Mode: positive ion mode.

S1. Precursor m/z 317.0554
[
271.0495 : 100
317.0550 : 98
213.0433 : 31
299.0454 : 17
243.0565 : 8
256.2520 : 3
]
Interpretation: Precursor loses H2O to 299.0454, CH2O2 to 271.0495. Formula candidates: C15H10FN2O5+ (69% of fragment height); C10H13N4O6S+ (73% of fragment height); C13H14N2NaO4S+ (69% of fragment height). The first would be C15H9FN2O5 as [M+H]+. Assuming C15H10FN2O5+: peaks explained: 299.0454 C15H8FN2O4+, 271.0495 C14H8FN2O3+, 243.0565 C13H8FN2O2+. tR 2408 s.

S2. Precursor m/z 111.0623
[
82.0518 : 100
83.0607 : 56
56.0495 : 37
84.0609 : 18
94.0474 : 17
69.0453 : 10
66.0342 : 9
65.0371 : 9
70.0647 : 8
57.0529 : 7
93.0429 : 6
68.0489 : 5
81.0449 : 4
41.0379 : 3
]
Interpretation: Unknown. tR 2367 s.

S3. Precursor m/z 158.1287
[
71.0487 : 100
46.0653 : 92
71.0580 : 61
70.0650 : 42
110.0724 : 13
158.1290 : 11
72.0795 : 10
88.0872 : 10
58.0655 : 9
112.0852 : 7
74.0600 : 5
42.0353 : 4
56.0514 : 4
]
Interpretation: Ion formula probably C7H16N3O+. (p = 0.83). tR 2373 s.
Assigned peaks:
- m/z 158.1290 C7H16N3O+ (precursor)
- m/z 88.0872 C3H10N3+ loss of C4H6O
- m/z 74.0600 C3H8NO+ loss of C4H8N2
- m/z 71.0487 C4H7O+ loss of C3H9N3
- m/z 70.0650 C4H8N+ loss of C3H8N2O
- m/z 58.0655 C3H8N+
- m/z 46.0653 C2H8N+

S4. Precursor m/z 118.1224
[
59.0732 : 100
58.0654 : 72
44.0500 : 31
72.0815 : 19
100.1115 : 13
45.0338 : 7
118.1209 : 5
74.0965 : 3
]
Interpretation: Likely N,N-Diethylethanolamine, CCN(CC)CCO (C6H15NO, [M+H]+). (p = 0.80). tR 2388 s.
Assigned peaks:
- m/z 100.1115 C6H14N+ loss of H2O
- m/z 72.0815 C4H10N+ loss of C2H6O
- m/z 58.0654 C3H8N+ loss of C3H8O
- m/z 45.0338 C2H5O+ loss of C4H11N
- m/z 44.0500 C2H6N+ loss of C4H10O
Possible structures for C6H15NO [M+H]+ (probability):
- N,N-Diethylethanolamine, CCN(CC)CCO 0.80
- something else 0.20

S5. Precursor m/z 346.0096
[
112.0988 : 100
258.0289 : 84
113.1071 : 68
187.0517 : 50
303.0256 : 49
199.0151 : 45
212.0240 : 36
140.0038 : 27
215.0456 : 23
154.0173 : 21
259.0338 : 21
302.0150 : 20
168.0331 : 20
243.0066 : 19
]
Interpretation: Small ions: 113.1071 C6H13N2+. tR 2411 s.

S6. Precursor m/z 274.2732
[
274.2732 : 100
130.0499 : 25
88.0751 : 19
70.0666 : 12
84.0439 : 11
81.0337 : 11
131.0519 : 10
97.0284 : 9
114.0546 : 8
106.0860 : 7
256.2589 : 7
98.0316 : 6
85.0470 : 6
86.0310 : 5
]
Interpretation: Ion formula probably C16H36NO2+. tR 2386 s.

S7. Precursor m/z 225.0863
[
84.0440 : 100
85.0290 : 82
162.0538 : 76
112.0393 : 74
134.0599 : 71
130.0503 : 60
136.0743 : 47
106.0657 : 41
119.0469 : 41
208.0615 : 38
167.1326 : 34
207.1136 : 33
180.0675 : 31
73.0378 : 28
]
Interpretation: Likely formula C10H12N2O4 ([M+H]+, ion C10H13N2O4+). (p = 0.72). tR 2394 s.
Assigned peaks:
- m/z 208.0615 C10H10NO4+ loss of NH3
- m/z 162.0538 C9H8NO2+ loss of CH5NO2
- m/z 134.0599 C8H8NO+ loss of C2H5NO3
- m/z 130.0503 C5H8NO3+ loss of C5H5NO
- m/z 112.0393 C5H6NO2+
- m/z 106.0657 C7H8N+
- m/z 85.0290 C4H5O2+
- m/z 84.0440 C4H6NO+

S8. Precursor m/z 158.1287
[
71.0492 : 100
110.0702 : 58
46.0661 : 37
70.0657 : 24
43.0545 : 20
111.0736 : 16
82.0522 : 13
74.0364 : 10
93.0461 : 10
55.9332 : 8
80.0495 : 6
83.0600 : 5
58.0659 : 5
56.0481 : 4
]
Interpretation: Likely formula C7H15N3O ([M+H]+, ion C7H16N3O+). (p = 0.83). tR 2325 s.
Assigned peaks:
- m/z 110.0702 C5H8N3+ loss of C2H8O
- m/z 83.0600 C4H7N2+ loss of C3H9NO
- m/z 80.0495 C5H6N+ loss of C2H10N2O
- m/z 71.0492 C4H7O+ loss of C3H9N3
- m/z 70.0657 C4H8N+ loss of C3H8N2O
- m/z 58.0659 C3H8N+
- m/z 46.0661 C2H8N+
- m/z 43.0545 C3H7+

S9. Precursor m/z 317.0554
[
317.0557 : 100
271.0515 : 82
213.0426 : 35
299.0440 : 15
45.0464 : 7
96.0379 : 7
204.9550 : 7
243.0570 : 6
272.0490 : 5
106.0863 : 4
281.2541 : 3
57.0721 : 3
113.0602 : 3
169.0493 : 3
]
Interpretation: Precursor loses H2O to 299.0440, CH2O2 to 271.0515. Formula candidates: C12H15Cl2N4O2+ (62% of fragment height). tR 2340 s.

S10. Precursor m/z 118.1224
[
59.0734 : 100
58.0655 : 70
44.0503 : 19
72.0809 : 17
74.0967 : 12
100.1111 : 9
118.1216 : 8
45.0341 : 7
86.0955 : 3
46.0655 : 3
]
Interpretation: Likely N,N-Diethylethanolamine, CCN(CC)CCO (C6H15NO, [M+H]+). (p = 0.80). tR 2355 s.
Assigned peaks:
- m/z 118.1216 C6H16NO+ (precursor)
- m/z 100.1111 C6H14N+ loss of H2O
- m/z 74.0967 C4H12N+ loss of C2H4O
- m/z 72.0809 C4H10N+ loss of C2H6O
- m/z 58.0655 C3H8N+ loss of C3H8O
- m/z 45.0341 C2H5O+ loss of C4H11N
- m/z 44.0503 C2H6N+ loss of C4H10O
Possible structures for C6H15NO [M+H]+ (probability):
- N,N-Diethylethanolamine, CCN(CC)CCO 0.80
- something else 0.20

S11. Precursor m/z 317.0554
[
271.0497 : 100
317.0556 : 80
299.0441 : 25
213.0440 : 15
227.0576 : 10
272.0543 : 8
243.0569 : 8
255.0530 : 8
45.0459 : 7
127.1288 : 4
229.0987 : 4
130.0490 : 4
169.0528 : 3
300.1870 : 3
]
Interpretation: Precursor loses H2O to 299.0441, CH2O2 to 271.0497. Formula candidates: C15H10FN2O5+ (65% of fragment height). The first would be C15H9FN2O5 as [M+H]+. Assuming C15H10FN2O5+: fragments: 299.0441 C15H8FN2O4+, 271.0497 C14H8FN2O3+, 243.0569 C13H8FN2O2+. tR 2374 s.

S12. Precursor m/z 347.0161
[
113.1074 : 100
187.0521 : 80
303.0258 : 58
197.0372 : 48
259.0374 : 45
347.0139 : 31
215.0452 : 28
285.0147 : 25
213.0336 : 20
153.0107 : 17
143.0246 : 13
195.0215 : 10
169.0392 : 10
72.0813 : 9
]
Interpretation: Precursor loses CO2 to 303.0258. Small ions: 113.1074 C6H13N2+, 72.0813 C4H10N+. tR 2384 s.

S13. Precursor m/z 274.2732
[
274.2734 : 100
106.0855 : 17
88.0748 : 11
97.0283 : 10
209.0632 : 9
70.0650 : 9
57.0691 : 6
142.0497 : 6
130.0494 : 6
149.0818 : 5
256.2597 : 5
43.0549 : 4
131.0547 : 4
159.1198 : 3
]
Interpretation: [M+H]+ of C16H35NO2; a weak lead is Lauryldiethanolamine, CCCCCCCCCCCCN(CCO)CCO or something close to it. tR 2350 s.

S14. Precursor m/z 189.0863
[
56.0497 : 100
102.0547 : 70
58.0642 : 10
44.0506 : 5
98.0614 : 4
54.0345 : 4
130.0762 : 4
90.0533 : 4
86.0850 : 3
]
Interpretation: Likely formula C7H12N2O4 ([M+H]+, ion C7H13N2O4+). Class: Carboxylic acids and derivatives. (p = 0.81). tR 2347 s.
Assigned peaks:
- m/z 102.0547 C4H8NO2+ loss of C3H5NO2
- m/z 58.0642 C3H8N+
- m/z 56.0497 C3H6N+
- m/z 54.0345 C3H4N+
Possible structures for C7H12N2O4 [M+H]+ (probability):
- 2-[3-(carboxymethyl)imidazolidin-1-yl]acetic acid, O=C(O)CN1CCN(CC(=O)O)C1 0.14
- something else 0.86

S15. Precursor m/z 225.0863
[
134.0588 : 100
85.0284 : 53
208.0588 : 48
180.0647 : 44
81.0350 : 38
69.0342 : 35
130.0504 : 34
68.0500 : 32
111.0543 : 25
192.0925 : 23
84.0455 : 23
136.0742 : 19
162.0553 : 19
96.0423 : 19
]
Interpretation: The ion is C10H13N2O4+. A better scan would help confirm this. tR 2357 s.

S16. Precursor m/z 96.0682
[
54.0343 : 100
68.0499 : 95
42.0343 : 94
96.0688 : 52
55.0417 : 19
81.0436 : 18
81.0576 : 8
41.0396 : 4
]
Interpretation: Small ions: 68.0499 C4H6N+, 54.0343 C3H4N+, 42.0343 C2H4N+. tR 2409 s.

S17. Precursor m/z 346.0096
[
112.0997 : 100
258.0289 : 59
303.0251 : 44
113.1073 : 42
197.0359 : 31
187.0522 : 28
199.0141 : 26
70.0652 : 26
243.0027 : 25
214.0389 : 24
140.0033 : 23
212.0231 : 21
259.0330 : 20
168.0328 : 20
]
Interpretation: Small ions: 113.1073 C6H13N2+, 70.0652 C4H8N+. tR 2321 s.

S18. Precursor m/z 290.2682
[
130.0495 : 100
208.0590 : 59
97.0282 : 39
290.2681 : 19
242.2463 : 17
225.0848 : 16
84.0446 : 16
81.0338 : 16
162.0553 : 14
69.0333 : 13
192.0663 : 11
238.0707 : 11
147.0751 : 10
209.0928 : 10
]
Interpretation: Ion formula probably C16H36NO3+. tR 2407 s.

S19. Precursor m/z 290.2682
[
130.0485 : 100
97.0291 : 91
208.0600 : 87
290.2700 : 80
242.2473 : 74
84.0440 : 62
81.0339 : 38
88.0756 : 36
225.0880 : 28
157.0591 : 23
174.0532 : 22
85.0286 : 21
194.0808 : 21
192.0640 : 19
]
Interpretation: Ion formula probably C16H36NO3+. tR 2324 s.

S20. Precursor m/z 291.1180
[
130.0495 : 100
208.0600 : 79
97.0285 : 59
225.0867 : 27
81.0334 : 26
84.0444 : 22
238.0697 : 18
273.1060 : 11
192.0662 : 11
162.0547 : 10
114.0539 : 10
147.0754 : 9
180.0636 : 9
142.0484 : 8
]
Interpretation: Likely formula C11H18N2O7 ([M+H]+, ion C11H19N2O7+). (p = 0.74). tR 2378 s.
Assigned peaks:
- m/z 238.0697 C11H12NO5+ loss of 2 H2O + NH3
- m/z 225.0867 C10H13N2O4+ loss of CH6O3
- m/z 208.0600 C10H10NO4+ loss of CH9NO3
- m/z 192.0662 C10H10NO3+ loss of CH9NO4
- m/z 162.0547 C9H8NO2+
- m/z 147.0754 C5H11N2O3+
- m/z 130.0495 C5H8NO3+
- m/z 114.0539 C5H8NO2+
- m/z 97.0285 C5H5O2+
- m/z 84.0444 C4H6NO+
- m/z 81.0334 C5H5O+
Possible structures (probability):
- Chrysopine, NC(=O)CCC1NCC2(OCC(O)C(O)C2O)OC1=O as [M+H]+ 0.25
- NC(=O)CCC(NCC(=O)C(O)C(O)C(O)CO)C(=O)O as [M+H-H2O]+ 0.21
- something else 0.54

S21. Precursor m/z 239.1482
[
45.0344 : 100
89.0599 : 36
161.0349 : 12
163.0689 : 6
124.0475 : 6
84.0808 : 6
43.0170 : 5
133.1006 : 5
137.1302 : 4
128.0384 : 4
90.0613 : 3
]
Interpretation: Tentatively pentaethylene glycol, OCCOCCOCCOCCOCCO (C10H22O6, [M+H]+). A better scan would help confirm this. (p = 0.61). tR 2389 s.
Assigned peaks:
- m/z 89.0599 C4H9O2+
- m/z 45.0344 C2H5O+
- m/z 43.0170 C2H3O+
Possible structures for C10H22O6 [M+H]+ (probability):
- pentaethylene glycol, OCCOCCOCCOCCOCCO 0.61
- something else 0.39

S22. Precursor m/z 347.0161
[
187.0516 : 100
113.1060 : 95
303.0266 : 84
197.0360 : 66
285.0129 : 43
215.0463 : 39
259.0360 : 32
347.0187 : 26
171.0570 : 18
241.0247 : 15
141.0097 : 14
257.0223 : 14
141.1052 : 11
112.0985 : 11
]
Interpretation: Precursor loses CO2 to 303.0266. tR 2351 s.

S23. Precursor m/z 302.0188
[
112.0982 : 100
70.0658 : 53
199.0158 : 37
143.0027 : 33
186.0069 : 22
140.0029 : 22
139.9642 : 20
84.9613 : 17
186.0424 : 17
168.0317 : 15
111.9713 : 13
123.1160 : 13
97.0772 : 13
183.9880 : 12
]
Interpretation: Small ions: 70.0658 C4H8N+. tR 2332 s.

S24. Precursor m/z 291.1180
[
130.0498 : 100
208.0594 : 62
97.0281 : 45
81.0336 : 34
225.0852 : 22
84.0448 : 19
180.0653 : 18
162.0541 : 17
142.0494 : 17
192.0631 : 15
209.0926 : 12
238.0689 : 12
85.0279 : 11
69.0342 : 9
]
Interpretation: Likely formula C11H18N2O7 ([M+H]+, ion C11H19N2O7+). (p = 0.73). tR 2409 s.
Assigned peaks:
- m/z 209.0926 C10H13N2O3+ loss of CH6O4
- m/z 208.0594 C10H10NO4+ loss of CH9NO3
- m/z 180.0653 C9H10NO3+
- m/z 162.0541 C9H8NO2+
- m/z 142.0494 C6H8NO3+
- m/z 130.0498 C5H8NO3+
- m/z 97.0281 C5H5O2+
- m/z 85.0279 C4H5O2+
- m/z 84.0448 C4H6NO+
- m/z 81.0336 C5H5O+
- m/z 69.0342 C4H5O+
Possible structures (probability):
- Chrysopine, NC(=O)CCC1NCC2(OCC(O)C(O)C2O)OC1=O as [M+H]+ 0.25
- NC(=O)CCC(NCC(=O)C(O)C(O)C(O)CO)C(=O)O as [M+H-H2O]+ 0.21
- something else 0.54

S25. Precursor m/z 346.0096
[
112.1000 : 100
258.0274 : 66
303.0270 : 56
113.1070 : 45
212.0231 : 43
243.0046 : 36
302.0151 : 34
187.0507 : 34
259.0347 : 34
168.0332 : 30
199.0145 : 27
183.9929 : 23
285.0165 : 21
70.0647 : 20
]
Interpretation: Small ions: 113.1070 C6H13N2+, 70.0647 C4H8N+. tR 2371 s.

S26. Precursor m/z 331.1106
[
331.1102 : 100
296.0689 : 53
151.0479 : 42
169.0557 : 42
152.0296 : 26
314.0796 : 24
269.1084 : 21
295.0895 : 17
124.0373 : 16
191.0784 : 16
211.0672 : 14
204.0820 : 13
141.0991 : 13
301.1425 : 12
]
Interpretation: Ion formula probably C11H20N2NaO8+. A better scan would help confirm this. tR 2390 s.

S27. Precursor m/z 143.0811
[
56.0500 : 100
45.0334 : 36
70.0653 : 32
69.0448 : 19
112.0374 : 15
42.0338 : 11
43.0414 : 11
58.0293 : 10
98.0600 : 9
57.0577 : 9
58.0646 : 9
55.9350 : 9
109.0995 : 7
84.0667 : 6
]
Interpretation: Likely formula C6H10N2O2 ([M+H]+, ion C6H11N2O2+). (p = 0.70). tR 2359 s.
Assigned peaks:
- m/z 98.0600 C5H8NO+ loss of CH3NO
- m/z 70.0653 C4H8N+ loss of C2H3NO2
- m/z 69.0448 C3H5N2+ loss of C3H6O2
- m/z 58.0646 C3H8N+ loss of C3H3NO2
- m/z 58.0293 C2H4NO+ loss of C4H7NO
- m/z 56.0500 C3H6N+ loss of C3H5NO2
- m/z 45.0334 C2H5O+ loss of C4H6N2O
- m/z 42.0338 C2H4N+
Possible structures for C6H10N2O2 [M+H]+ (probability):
- 1,5,6,7,8,8a-hexahydro-[1,3]oxazolo[3,4-a]pyrazin-3-one, O=C1OCC2CNCCN12 0.06
- 2-(3-methyl-2H-imidazol-1-yl)acetic acid, CN1C=CN(CC(=O)O)C1 0.05
- 1,3-dimethyl-2H-imidazole-2-carboxylic acid, CN1C=CN(C)C1C(=O)O 0.04
- something else 0.85

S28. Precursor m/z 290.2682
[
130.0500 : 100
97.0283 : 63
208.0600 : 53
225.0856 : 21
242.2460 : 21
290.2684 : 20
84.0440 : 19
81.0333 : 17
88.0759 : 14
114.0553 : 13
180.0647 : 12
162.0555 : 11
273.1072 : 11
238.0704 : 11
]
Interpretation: Ion formula probably C16H36NO3+. tR 2369 s.

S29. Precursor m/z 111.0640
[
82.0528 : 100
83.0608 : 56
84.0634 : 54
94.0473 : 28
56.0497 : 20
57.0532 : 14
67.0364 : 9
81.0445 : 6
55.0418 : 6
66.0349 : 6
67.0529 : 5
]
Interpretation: No confident match or formula. tR 2358 s.

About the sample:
Organism: Homo sapiens
Acquired on: 6545 Q-TOF LC/MS
Dose: 20 uL injection
Study: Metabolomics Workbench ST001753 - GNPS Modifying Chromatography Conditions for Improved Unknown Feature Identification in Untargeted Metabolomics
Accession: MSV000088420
